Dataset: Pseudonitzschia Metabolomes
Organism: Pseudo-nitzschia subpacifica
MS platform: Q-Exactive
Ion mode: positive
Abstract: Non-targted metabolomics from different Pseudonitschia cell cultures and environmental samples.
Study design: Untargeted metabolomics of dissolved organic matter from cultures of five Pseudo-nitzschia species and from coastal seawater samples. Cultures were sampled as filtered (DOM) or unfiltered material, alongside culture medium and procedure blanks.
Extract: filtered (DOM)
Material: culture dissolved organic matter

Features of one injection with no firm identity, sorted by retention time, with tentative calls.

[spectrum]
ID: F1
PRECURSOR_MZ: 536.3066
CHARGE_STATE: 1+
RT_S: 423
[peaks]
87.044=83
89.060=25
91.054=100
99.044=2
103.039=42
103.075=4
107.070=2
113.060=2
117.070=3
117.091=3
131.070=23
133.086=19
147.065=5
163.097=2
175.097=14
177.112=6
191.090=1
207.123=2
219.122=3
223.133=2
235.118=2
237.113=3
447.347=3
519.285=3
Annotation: C25H46NO11+; most likely C25H42O11 as [M+NH4]+. No structure assigned. Class: Benzene and substituted derivatives.
Assigned peaks: 87.044 = C4H7O2+; 89.060 = C4H9O2+; 91.054 = C7H7+; 103.039 = C4H7O3+; 131.070 = C6H11O3+; 133.086 = C6H13O3+; 147.065 = C6H11O4+; 175.097 = C8H15O4+; 177.112 = C8H17O4+
Structure candidates for C25H42O11 [M+NH4]+, most likely first: O=C(COCCOCCOCCOCCOCCOCCOCCOCCO)OCc1ccccc1 (in silico): 19%; O=C(O)COCCOCCOCCOCCOCCOCCOCCOCCOCc1ccccc1: 4%; something else: 77%

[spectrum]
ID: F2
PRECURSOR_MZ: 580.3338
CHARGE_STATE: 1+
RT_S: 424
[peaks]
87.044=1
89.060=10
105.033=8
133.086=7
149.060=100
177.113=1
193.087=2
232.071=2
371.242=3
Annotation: Likely O=C(OCCOCCOCCOCCOCCOCCOCCOCCOCCOCCO)c1ccccc1 (C27H46O12, [M+NH4]+). Class: Benzene and substituted derivatives.
Assigned peaks: 89.060 = C4H9O2+ (*CCOCCO); 105.033 = C7H5O+ benzoyl; 133.086 = C6H13O3+ (*CCOCCOCCO); 149.060 = C9H9O2+ (*CCOC(=O)c1ccccc1)
Structure candidates for C27H46O12 [M+NH4]+, most likely first: O=C(OCCOCCOCCOCCOCCOCCOCCOCCOCCOCCO)c1ccccc1: 71%; something else: 29%

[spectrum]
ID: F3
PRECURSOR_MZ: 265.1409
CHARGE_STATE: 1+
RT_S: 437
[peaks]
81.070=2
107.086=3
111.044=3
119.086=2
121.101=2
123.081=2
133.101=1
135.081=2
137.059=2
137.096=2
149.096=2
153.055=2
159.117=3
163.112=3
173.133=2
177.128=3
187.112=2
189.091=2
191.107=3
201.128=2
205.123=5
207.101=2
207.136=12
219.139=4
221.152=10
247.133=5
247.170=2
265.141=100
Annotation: C13H22NaO4+; most likely C13H22O4 as [M+Na]+. No structure assigned. This scan alone may not settle the call.
Assigned peaks: 81.070 = C6H9+; 107.086 = C8H11+; 111.044 = C6H7O2+; 119.086 = C9H11+; 121.101 = C9H13+; 123.081 = C8H11O+; 133.101 = C10H13+; 135.081 = C9H11O+; 137.059 = C8H9O2+; 137.096 = C9H13O+; 149.096 = C10H13O+; 153.055 = C8H9O3+; 159.117 = C12H15+; 163.112 = C11H15O+; 173.133 = C13H17+ (loss of H5NaO4); 177.128 = C12H17O+ (loss of CH5NaO3); 187.112 = C13H15O+ (loss of H7NaO3); 191.107 = C12H15O2+ (loss of CH7NaO2); 205.123 = C13H17O2+ (loss of H5NaO2); 207.136 = C11H20NaO2+ (loss of C2H2O2); 221.152 = C12H22NaO2+ (loss of CO2); 265.141 = C13H22NaO4+ precursor

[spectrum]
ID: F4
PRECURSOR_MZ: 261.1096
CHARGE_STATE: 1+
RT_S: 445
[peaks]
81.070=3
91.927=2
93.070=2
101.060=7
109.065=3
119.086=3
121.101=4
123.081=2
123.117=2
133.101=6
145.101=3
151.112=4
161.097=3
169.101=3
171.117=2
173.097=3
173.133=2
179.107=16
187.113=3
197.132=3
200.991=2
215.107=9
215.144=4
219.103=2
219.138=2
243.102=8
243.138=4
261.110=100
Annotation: Best ion formula, uncertain: C13H18NaO4+.
Assigned peaks: 81.070 = C6H9+; 93.070 = C7H9+; 101.060 = C5H9O2+; 109.065 = C7H9O+; 119.086 = C9H11+; 121.101 = C9H13+; 123.081 = C8H11O+; 123.117 = C9H15+; 133.101 = C10H13+; 145.101 = C11H13+; 151.112 = C10H15O+; 161.097 = C11H13O+; 169.101 = C13H13+ (loss of H5NaO4); 173.097 = C12H13O+ (loss of CH5NaO3); 179.107 = C11H15O2+ (loss of C2H3NaO2); 187.113 = C13H15O+ (loss of H3NaO3); 261.110 = C13H18NaO4+ precursor

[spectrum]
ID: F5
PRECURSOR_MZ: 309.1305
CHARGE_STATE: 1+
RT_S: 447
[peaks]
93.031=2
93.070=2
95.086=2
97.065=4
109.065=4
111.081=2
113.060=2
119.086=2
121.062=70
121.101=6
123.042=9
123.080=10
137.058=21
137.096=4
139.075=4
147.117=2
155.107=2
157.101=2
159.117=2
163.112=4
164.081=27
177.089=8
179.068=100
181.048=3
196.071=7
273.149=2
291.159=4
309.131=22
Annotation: Best ion formula, uncertain: C14H22NaO6+. Another ion of the same compound would help confirm this.
Assigned peaks: 97.065 = C6H9O+; 121.062 = C6H10NaO+; 121.101 = C9H13+; 123.042 = C5H8NaO2+; 123.080 = C8H11O+; 137.058 = C6H10NaO2+; 139.075 = C8H11O2+; 177.089 = C9H14NaO2+; 179.068 = C8H12NaO3+; 309.131 = C14H22NaO6+ precursor

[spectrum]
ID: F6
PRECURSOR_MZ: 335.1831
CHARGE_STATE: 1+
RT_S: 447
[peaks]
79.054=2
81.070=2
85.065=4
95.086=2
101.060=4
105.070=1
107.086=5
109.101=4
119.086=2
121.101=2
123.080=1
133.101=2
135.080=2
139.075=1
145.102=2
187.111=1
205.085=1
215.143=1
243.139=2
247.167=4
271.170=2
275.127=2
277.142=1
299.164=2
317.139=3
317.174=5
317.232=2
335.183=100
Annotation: [M+Na]+ of C17H28O5; best candidate, uncertain: Arteether, CCOC1OC2OC3(C)CCC4C(C)CCC(C1C)C24OO3.
Assigned peaks: 79.054 = C6H7+; 81.070 = C6H9+; 85.065 = C5H9O+; 95.086 = C7H11+; 101.060 = C5H9O2+; 105.070 = C8H9+; 107.086 = C8H11+; 109.101 = C8H13+; 119.086 = C9H11+; 121.101 = C9H13+; 123.080 = C8H11O+; 133.101 = C10H13+; 135.080 = C9H11O+; 139.075 = C8H11O2+; 145.102 = C11H13+; 205.085 = C10H14NaO3+; 215.143 = C15H19O+; 243.139 = C16H19O2+ (loss of CH9NaO3); 247.167 = C14H24NaO2+ (loss of C3H4O3); 277.142 = C14H22NaO4+ (loss of C3H6O); 335.183 = C17H28NaO5+ precursor
Structure candidates for C17H28O5 [M+Na]+, most likely first: Arteether, CCOC1OC2OC3(C)CCC4C(C)CCC(C1C)C24OO3: 57%; COCC1OC2OC3(C)CCC4C(C)CCC(C1C)C24OO3: 4%; something else: 39%

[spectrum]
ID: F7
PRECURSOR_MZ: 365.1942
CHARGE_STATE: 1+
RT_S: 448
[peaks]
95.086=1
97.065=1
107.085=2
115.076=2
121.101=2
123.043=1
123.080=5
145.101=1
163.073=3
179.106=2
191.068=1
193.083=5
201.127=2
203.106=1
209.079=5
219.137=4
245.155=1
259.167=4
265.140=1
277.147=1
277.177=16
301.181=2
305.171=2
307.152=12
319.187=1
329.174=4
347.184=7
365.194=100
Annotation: Best ion formula, uncertain: C18H30NaO6+.
Assigned peaks: 95.086 = C7H11+; 97.065 = C6H9O+; 107.085 = C8H11+; 115.076 = C6H11O2+; 121.101 = C9H13+; 123.043 = C5H8NaO2+; 123.080 = C8H11O+; 145.101 = C11H13+; 163.073 = C8H12NaO2+; 191.068 = C9H12NaO3+; 193.083 = C9H14NaO3+; 209.079 = C9H14NaO4+; 219.137 = C12H20NaO2+; 259.167 = C15H24NaO2+; 277.177 = C15H26NaO3+ (loss of C3H4O3); 307.152 = C15H24NaO5+ (loss of C3H6O); 347.184 = C18H28NaO5+ (loss of H2O); 365.194 = C18H30NaO6+ precursor

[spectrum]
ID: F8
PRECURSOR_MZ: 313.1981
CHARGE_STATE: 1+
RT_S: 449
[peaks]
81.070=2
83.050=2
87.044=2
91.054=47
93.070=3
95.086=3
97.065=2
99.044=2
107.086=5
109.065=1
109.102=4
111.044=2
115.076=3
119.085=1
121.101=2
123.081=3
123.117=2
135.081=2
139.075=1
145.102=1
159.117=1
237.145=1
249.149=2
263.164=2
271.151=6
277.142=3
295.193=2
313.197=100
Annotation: Precursor loses C3H6 to 271.151. Low-mass fragments fit 115.076 C6H11O2+, 109.102 C8H13+, 107.086 C8H11+, 95.086 C7H11+, 93.070 C7H9+, 91.054 C7H7+. Commonly read as 91.054 (benzyl or tropylium), though other structures fit.

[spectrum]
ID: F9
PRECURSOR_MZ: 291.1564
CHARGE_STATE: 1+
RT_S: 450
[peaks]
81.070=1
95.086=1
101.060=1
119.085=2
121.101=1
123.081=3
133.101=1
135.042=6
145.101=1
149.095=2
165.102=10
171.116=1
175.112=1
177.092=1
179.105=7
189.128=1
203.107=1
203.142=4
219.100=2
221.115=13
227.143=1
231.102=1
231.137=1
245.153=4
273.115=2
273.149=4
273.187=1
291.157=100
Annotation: Best ion formula, uncertain: C15H24NaO4+.
Assigned peaks: 81.070 = C6H9+; 95.086 = C7H11+; 101.060 = C5H9O2+; 119.085 = C9H11+; 121.101 = C9H13+; 123.081 = C8H11O+; 133.101 = C10H13+; 135.042 = C6H8NaO2+; 145.101 = C11H13+; 171.116 = C13H15+; 175.112 = C12H15O+; 177.092 = C11H13O2+; 179.105 = C9H16NaO2+; 189.128 = C13H17O+; 203.107 = C13H15O2+ (loss of C2H9NaO2); 203.142 = C12H20NaO+ (loss of C3H4O3); 219.100 = C11H16NaO3+ (loss of C4H8O); 221.115 = C11H18NaO3+ (loss of C4H6O); 231.137 = C15H19O2+ (loss of H5NaO2); 291.157 = C15H24NaO4+ precursor

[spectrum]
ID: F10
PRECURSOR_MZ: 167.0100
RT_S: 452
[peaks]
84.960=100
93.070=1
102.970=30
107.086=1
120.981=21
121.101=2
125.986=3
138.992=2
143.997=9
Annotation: Reads as calcium adduct ion (CaC3H8N2O2Na+).

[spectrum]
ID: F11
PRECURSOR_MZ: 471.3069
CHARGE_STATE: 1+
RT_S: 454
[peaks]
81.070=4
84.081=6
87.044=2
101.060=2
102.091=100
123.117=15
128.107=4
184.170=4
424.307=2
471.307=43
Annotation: Best ion formula, uncertain: C24H43N2O7+.
Assigned peaks: 81.070 = C6H9+; 84.081 = C5H10N+; 102.091 = C5H12NO+; 123.117 = C9H15+; 184.170 = C11H22NO+; 471.307 = C24H43N2O7+ precursor

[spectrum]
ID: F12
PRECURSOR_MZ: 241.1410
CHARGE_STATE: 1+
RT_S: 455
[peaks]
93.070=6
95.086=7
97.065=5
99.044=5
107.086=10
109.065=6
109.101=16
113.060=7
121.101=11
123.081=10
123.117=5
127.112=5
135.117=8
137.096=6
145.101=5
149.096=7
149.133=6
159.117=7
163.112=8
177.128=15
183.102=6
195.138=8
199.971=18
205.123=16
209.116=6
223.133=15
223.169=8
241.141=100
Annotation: Precursor loses CH4O to 209.116. Low-mass fragments fit 127.112 C8H15O+.

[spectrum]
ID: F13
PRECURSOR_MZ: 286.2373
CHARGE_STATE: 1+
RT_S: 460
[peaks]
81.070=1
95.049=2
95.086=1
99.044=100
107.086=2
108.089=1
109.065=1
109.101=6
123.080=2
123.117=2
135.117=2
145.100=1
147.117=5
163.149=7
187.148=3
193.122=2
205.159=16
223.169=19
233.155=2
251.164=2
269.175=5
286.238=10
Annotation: Best ion formula, uncertain: C16H32NO3+. This scan alone may not settle the call.
Assigned peaks: 99.044 = C5H7O2+; 109.101 = C8H13+; 147.117 = C11H15+; 205.159 = C14H21O+ (loss of C2H11NO2); 223.169 = C14H23O2+ (loss of C2H9NO); 286.238 = C16H32NO3+ precursor

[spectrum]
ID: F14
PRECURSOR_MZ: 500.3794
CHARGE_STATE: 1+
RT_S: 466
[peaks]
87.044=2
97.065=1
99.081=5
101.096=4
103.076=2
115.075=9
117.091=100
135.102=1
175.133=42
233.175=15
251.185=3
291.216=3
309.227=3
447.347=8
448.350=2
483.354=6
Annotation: Likely PPG (8), CC(O)COC(C)COC(C)COC(C)COC(C)COC(C)COC(C)COC(C)CO (C24H50O9, [M+NH4]+). Class: Organooxygen compounds.
Assigned peaks: 99.081 = C6H11O+; 115.075 = C6H11O2+; 117.091 = C6H13O2+; 175.133 = C9H19O3+; 233.175 = C12H25O4+; 483.354 = C24H51O9+ (loss of NH3)
Structure candidates for C24H50O9 [M+NH4]+, most likely first: PPG (8), CC(O)COC(C)COC(C)COC(C)COC(C)COC(C)COC(C)COC(C)CO: 77%; OCCCOCCCOCCCOCCCOCCCOCCCOCCCOCCCO: 5%; CC(O)COC(C)COC(C)COC(C)COCC(C)OCC(C)OCC(C)OCC(C)O: 4%; something else: 14%

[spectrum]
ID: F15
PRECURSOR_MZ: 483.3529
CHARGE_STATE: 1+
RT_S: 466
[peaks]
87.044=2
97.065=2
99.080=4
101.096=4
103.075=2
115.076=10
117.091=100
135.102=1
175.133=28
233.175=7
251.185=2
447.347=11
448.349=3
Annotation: [M+H]+ of C24H50O9; best candidate, uncertain: PPG (8), CC(O)COC(C)COC(C)COC(C)COC(C)COC(C)COC(C)COC(C)CO. Class: Organooxygen compounds.
Assigned peaks: 99.080 = C6H11O+; 101.096 = C6H13O+; 115.076 = C6H11O2+; 117.091 = C6H13O2+; 175.133 = C9H19O3+; 233.175 = C12H25O4+
Structure candidates for C24H50O9 [M+H]+, most likely first: PPG (8), CC(O)COC(C)COC(C)COC(C)COC(C)COC(C)COC(C)COC(C)CO: 63%; CC(O)COC(C)COC(C)COC(C)COCC(C)OCC(C)OCC(C)OCC(C)O: 6%; OCCCOCCCOCCCOCCCOCCCOCCCOCCCOCCCO: 6%; something else: 25%
